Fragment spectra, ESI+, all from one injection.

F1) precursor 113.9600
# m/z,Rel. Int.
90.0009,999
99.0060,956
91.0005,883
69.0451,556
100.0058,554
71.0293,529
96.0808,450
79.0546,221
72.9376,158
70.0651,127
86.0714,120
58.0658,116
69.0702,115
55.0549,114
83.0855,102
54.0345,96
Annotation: No confident match or formula. It comes off at 8.4 min.

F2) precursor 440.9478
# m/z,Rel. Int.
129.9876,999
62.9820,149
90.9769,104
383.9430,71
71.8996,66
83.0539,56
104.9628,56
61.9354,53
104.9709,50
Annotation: Reads as inorganic or metal-containing ion. This scan alone may not settle the call. It comes off at 10.5 min.

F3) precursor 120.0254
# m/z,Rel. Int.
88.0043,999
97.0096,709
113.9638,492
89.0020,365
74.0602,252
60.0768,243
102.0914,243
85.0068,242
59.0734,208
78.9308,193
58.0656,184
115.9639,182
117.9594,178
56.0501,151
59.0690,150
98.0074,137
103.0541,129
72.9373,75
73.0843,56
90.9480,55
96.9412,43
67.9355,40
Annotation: No confident match or formula. It comes off at 11.9 min.

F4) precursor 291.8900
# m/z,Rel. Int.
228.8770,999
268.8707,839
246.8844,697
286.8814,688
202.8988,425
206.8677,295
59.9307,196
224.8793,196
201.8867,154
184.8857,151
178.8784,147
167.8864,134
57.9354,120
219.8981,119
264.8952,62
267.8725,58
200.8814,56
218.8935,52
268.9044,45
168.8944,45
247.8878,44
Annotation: Reads as inorganic or metal-containing ion. It comes off at 11.9 min.

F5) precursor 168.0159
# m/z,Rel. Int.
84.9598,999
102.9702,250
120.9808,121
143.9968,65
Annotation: Reads as inorganic or metal-containing ion. It comes off at 12.0 min.

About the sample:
Acquired on: Q Exactive
Preparation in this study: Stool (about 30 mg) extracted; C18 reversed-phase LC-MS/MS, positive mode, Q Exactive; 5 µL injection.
Material: standard mix
Run type: standard
Method: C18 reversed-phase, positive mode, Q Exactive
Study: SEED - Hyperbaric
